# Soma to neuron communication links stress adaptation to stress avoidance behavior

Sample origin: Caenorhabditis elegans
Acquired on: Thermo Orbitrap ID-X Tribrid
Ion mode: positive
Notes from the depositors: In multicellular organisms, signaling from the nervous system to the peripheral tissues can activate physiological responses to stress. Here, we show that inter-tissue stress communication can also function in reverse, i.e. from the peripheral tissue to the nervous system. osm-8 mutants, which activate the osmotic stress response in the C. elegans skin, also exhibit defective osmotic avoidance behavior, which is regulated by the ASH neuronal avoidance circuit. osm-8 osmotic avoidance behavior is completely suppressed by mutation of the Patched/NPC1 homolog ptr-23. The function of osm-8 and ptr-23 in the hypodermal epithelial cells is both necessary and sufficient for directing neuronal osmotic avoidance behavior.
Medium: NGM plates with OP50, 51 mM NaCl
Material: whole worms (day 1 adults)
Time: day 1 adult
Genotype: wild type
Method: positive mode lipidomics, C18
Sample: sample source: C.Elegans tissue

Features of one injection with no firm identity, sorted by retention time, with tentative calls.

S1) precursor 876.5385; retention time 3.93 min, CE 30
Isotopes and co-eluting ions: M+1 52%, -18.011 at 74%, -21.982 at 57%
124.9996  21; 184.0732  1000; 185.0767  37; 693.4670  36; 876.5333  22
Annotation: No confident formula. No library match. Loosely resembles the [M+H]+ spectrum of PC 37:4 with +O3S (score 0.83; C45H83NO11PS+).

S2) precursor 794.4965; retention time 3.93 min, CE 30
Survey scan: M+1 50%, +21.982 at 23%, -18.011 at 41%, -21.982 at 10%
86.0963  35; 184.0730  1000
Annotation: Likely the lipid PS 37:6 (C43H72NO10P, [M+H]+). Confidence 0.70.
Peak formulas, by exact mass: 184.0730 = C5H15NO4P+

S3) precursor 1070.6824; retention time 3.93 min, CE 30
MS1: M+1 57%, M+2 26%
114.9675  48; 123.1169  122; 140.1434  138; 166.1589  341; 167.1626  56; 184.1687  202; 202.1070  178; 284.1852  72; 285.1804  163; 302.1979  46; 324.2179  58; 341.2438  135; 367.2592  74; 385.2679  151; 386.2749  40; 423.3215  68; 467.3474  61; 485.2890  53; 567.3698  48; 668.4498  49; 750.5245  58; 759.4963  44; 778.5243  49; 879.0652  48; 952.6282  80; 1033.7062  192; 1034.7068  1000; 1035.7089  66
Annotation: Small ions: 166.1589 C11H20N+, 140.1434 C9H18N+, 123.1169 C9H15+. No confident formula. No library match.

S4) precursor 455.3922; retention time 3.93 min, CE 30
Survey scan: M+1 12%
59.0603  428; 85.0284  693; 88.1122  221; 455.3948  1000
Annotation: Best ion formula, uncertain: C27H52NO4+. What was isolated is the M+1 isotope of that ion. Confidence 0.89.

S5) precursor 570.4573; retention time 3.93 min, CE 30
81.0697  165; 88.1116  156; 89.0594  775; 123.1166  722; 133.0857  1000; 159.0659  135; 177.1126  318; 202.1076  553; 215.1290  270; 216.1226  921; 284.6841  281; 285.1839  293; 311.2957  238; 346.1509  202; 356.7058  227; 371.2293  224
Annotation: The ion is C29H64NO9+. Likely class: Organooxygen compounds. This scan alone may not settle the call. Confidence 0.95. The spectrum may be mixed.
Peak formulas, by exact mass: 285.1839 = C19H25O2+ | 216.1226 = C10H18NO4+ | 202.1076 = C9H16NO4+ | 177.1126 = C8H17O4+ | 133.0857 = C6H13O3+ | 123.1166 = C9H15+ | 89.0594 = C4H9O2+ | 81.0697 = C6H9+

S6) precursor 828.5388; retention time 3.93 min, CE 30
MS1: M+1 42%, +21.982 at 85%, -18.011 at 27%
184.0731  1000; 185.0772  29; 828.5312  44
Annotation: Tentatively CCCCCC=CCC1C(=CC2OC2CCCC(=O)OC(COC(=O)CCCCCCCCCCCCCCC)COP(=O)([O-])OCC[N+](C)(C)C)C(=O)CC1O or a related isomer (C44H78NO11P, [M+H]+). Likely class: Glycerophospholipids. Confidence 0.50.
Peak formulas, by exact mass: 828.5312 = C44H79NO11P+ precursor | 184.0731 = C5H15NO4P+
Chance of each structure for C44H78NO11P [M+H]+: CCCCCC=CCC1C(=CC2OC2CCCC(=O)OC(COC(=O)CCCCCCCCCCCCCCC)COP(=O)([O-])OCC[N+](C)(C)C)C(=O)CC1O 41% | CCCCCCC=CCCCCCCCC(=O)OCC(COP(=O)([O-])OCC[N+](C)(C)C)OC(=O)CCCC=CCC1C(=O)CC(O)C1C=CC(O)CCCCC 3% | something else 56%

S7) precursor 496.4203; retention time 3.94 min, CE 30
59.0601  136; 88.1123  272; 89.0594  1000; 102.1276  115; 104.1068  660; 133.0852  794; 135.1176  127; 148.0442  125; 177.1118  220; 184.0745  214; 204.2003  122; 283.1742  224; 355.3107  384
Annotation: Best ion formula, uncertain: C26H58NO7+. This scan alone may not settle the call. Confidence 0.90. The spectrum may be mixed.
Peak formulas, by exact mass: 283.1742 = C12H27O7+

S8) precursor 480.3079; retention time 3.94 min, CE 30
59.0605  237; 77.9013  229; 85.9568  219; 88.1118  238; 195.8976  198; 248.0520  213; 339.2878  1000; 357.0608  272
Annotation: Likely the lipid LPE 18:1 (C23H46NO7P, [M+H]+). Some main peaks are unassigned, so the spectrum may be mixed. The spectrum may be mixed.

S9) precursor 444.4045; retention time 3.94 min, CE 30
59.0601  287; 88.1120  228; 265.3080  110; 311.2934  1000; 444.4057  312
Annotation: Best ion formula, uncertain: C26H54NO4+. Confidence 0.79. The spectrum may be mixed.
Peak formulas, by exact mass: 444.4057 = C26H54NO4+ precursor | 311.2934 = C20H39O2+ | 88.1120 = C5H14N+
Chance of each structure for C26H54NO4 [M]+: ethyl-bis(2-hydroxyethyl)-(2-octadecanoyloxyethyl)azanium, CCCCCCCCCCCCCCCCCC(=O)OCC[N+](CC)(CCO)CCO 6% | CCCCCCCCCCCCCCCCCC(=O)OCC[N+](C)(C)CCOCCO (in silico) 4% | something else 90%

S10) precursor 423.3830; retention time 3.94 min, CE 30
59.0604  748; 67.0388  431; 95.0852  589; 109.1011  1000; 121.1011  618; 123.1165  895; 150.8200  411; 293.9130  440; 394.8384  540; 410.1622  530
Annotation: The ion is C27H51O3+. This scan alone may not settle the call. Confidence 0.96. The spectrum may be mixed.
Peak formulas, by exact mass: 123.1165 = C9H15+ | 121.1011 = C9H13+ | 109.1011 = C8H13+ | 95.0852 = C7H11+

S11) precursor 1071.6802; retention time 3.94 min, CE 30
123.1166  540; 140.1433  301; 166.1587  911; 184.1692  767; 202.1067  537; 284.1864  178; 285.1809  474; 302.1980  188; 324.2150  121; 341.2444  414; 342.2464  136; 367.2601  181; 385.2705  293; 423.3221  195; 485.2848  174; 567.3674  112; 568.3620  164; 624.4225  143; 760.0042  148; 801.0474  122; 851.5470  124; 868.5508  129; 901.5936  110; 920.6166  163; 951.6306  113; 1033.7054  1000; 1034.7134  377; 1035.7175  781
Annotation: Small ions: 166.1587 C11H20N+, 140.1433 C9H18N+, 123.1166 C9H15+. No confident formula. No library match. The spectrum may be mixed.

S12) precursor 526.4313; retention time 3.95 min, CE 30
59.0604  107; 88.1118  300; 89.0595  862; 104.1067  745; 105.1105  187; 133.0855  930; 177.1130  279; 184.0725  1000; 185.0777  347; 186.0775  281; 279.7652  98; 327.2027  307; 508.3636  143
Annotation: Small ions: 133.0855 C6H13O3+, 104.1067 C5H14NO+, 89.0595 C4H9O2+, 88.1118 C5H14N+, 59.0604 C2H7N2+. No confident formula. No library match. The spectrum may be mixed.

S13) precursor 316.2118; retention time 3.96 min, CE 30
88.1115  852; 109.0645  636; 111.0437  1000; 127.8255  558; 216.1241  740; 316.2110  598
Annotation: The ion is C16H30NO5+. This scan alone may not settle the call. Confidence 0.94. The spectrum may be mixed.
Peak formulas, by exact mass: 316.2110 = C16H30NO5+ precursor | 111.0437 = C6H7O2+ | 109.0645 = C7H9O+ | 88.1115 = C5H14N+

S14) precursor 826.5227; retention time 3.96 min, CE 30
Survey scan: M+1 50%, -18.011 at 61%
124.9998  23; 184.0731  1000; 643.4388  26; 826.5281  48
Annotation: Best ion formula, uncertain: C44H77NO11P+. This scan alone may not settle the call. Confidence 0.70.
Peak formulas, by exact mass: 826.5281 = C44H77NO11P+ precursor | 184.0731 = C5H15NO4P+

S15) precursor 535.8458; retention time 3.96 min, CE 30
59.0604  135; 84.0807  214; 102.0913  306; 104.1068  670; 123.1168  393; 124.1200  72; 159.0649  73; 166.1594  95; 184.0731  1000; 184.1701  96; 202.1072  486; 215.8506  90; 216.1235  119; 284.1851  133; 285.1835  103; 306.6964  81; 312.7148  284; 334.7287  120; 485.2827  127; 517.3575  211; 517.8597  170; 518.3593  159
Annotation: Small ions: 159.0649 C7H11O4+, 123.1168 C9H15+, 104.1068 C5H14NO+, 102.0913 C5H12NO+, 84.0807 C5H10N+, 59.0604 C2H7N2+. No confident formula. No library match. The spectrum may be mixed.

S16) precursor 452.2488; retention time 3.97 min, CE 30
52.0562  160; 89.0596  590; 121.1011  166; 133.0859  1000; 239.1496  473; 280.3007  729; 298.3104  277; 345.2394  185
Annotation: Small ions: 133.0859 C6H13O3+, 121.1011 C9H13+, 89.0596 C4H9O2+. No confident formula. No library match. The spectrum may be mixed.

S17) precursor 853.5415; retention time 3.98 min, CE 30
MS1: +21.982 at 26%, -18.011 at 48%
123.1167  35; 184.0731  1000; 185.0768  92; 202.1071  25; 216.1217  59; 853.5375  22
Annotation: Best ion formula, uncertain: C46H79NO11P+. Likely class: Glycerophospholipids. What was isolated is the M+1 isotope of that ion. Confidence 0.79.

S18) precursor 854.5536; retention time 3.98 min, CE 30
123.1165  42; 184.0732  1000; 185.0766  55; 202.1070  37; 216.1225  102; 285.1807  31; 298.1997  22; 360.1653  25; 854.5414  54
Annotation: Best ion formula, uncertain: C46H81NO11P+. Confidence 0.72. The spectrum may be mixed.
Peak formulas, by exact mass: 216.1225 = C10H18NO4+ | 184.0732 = C5H15NO4P+ | 123.1165 = C9H15+

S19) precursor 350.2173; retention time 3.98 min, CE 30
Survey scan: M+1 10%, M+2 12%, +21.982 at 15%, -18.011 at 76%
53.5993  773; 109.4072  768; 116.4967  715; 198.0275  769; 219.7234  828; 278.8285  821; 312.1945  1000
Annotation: Best ion formula, uncertain: C16H32NO7+. This scan alone may not settle the call. Some main peaks are unassigned, so the spectrum may be mixed.
